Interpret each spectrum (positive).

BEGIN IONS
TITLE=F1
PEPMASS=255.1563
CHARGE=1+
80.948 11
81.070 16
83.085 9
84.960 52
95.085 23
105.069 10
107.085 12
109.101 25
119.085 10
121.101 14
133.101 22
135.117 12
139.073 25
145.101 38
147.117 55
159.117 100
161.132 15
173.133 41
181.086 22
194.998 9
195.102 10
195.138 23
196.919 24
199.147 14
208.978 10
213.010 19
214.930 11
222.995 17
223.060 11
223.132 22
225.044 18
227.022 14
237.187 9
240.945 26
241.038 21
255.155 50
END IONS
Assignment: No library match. Formula: undetermined. By mass alone: 83.085 C6H11+. The spectrum may be mixed. Retention time: 710 s. Energy setting: 32.

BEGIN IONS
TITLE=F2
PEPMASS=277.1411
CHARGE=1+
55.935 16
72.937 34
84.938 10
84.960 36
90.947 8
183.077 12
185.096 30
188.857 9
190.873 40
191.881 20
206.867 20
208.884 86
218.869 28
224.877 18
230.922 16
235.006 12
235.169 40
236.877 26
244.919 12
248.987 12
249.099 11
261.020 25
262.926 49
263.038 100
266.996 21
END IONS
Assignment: Likely inorganic or metal-containing ion. The spectrum may be mixed. Retention time: 711 s. Energy setting: 32.

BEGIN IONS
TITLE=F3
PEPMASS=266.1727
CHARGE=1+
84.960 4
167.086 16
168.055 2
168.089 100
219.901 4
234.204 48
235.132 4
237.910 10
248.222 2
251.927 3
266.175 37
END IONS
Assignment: Ion formula C13H25NNaO3+; adduct and structure open. Another ion of the same compound would help confirm this. Much of the strong signal is not assigned to this ion. The spectrum may be mixed. Retention time: 711 s. Energy setting: 32.

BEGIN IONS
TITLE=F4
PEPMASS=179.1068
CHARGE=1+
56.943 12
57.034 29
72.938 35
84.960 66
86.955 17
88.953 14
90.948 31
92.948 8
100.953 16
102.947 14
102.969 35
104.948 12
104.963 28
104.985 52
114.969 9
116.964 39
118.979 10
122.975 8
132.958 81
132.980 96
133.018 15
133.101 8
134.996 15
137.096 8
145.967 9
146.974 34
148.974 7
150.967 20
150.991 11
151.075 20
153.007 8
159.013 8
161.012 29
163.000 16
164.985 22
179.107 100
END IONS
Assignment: Ion formula C11H15O2+; adduct and structure open. A better scan would help confirm this. Much of the strong signal is not assigned to this ion. The spectrum may be mixed. Retention time: 711 s. Energy setting: 32.

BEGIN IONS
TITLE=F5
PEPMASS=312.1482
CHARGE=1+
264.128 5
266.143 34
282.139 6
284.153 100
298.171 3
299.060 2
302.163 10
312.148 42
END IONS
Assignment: Likely calcium adduct ion: CaC14H26NO4+. Retention time: 711 s. Energy setting: 32.

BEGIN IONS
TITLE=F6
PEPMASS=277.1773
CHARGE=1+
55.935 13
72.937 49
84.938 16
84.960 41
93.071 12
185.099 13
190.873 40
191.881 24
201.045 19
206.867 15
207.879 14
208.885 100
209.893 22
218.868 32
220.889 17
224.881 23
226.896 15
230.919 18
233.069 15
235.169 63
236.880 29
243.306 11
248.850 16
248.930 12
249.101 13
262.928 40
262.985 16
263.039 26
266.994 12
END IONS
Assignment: Likely inorganic or metal-containing ion. The spectrum may be mixed. Retention time: 711 s. Energy setting: 32.

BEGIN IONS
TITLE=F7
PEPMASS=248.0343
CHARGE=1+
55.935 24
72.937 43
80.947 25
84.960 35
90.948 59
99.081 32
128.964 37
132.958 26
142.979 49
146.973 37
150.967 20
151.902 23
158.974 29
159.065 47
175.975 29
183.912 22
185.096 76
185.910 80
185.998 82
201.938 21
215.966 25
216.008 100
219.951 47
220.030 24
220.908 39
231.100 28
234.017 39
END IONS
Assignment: Likely inorganic or metal-containing ion. The spectrum may be mixed. Retention time: 711 s. Energy setting: 32.

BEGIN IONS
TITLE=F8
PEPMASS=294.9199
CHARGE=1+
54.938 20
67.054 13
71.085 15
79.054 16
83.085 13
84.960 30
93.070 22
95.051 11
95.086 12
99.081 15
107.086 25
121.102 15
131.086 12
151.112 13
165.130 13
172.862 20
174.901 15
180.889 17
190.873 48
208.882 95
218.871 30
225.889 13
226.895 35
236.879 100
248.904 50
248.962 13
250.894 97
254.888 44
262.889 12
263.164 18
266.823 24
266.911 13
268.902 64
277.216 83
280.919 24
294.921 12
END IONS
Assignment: Likely inorganic or metal-containing ion. A better scan would help confirm this. The spectrum may be mixed. Retention time: 712 s. Energy setting: 32.

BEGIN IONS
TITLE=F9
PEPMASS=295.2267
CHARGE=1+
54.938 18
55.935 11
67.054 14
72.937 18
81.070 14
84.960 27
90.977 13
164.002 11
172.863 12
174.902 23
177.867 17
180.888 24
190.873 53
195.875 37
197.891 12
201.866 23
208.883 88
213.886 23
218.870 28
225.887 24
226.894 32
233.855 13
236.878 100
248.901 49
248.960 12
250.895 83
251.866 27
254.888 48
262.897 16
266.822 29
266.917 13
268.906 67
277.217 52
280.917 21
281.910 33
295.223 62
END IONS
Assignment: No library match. Formula: undetermined. Precursor loses H2O to 277.217. By mass alone: 81.070 C6H9+, 67.054 C5H7+. The spectrum may be mixed. Retention time: 713 s. Energy setting: 32.

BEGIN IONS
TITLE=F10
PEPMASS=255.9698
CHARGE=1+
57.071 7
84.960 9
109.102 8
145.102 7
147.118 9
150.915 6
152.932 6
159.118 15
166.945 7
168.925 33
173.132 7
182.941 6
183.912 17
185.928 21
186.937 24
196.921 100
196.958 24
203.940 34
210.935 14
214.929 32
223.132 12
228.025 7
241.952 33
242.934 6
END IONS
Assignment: Likely inorganic or metal-containing ion. The spectrum may be mixed. Retention time: 713 s. Energy setting: 32.

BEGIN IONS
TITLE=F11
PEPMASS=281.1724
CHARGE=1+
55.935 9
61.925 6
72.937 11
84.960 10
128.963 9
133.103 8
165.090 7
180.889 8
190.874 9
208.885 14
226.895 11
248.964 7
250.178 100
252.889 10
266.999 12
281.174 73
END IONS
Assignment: Best ion formula, uncertain: C14H26NaO4+. A better scan would help confirm this. Much of the strong signal is not assigned to this ion. Retention time: 713 s. Energy setting: 32.

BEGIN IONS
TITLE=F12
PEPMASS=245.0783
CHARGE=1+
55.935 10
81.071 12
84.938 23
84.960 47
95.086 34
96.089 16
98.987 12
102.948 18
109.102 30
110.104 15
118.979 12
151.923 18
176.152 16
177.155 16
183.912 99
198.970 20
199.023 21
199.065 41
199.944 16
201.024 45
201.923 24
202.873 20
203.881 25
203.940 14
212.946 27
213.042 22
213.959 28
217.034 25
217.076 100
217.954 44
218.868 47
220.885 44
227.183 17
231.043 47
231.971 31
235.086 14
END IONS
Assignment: Ion formula C12H14NaO4+; adduct and structure open. Another ion of the same compound would help confirm this. Much of the strong signal is not assigned to this ion. The spectrum may be mixed. Retention time: 714 s. Energy setting: 32.

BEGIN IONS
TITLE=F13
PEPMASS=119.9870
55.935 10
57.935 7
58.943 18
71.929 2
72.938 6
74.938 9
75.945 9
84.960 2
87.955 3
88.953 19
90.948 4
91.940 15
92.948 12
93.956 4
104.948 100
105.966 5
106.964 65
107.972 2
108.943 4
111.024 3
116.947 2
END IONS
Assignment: Likely inorganic or metal-containing ion. The spectrum may be mixed. Retention time: 714 s. Energy setting: 32.

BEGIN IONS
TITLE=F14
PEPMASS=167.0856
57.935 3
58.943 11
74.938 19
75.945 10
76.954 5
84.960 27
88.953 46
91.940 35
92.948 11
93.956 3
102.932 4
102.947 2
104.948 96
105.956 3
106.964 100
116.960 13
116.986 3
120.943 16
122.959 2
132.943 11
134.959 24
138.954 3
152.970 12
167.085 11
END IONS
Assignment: Likely inorganic or metal-containing ion. The spectrum may be mixed. Retention time: 715 s. Energy setting: 32.

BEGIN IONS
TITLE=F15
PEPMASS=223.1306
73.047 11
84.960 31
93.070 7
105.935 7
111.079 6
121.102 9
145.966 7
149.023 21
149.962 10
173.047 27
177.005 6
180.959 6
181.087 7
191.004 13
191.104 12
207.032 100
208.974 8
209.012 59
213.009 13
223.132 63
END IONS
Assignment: Likely siloxane background ion. The spectrum may be mixed. Retention time: 715 s. Energy setting: 32.

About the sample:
Organism or sample type: Homo sapiens
Acquired on: Thermo Q Exactive HF-X Orbitrap
Study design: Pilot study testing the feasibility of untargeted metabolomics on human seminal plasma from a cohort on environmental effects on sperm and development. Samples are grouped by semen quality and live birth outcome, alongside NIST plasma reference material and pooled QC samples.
Material: NIST SRM 1950 blood plasma
Run type: standard
Sample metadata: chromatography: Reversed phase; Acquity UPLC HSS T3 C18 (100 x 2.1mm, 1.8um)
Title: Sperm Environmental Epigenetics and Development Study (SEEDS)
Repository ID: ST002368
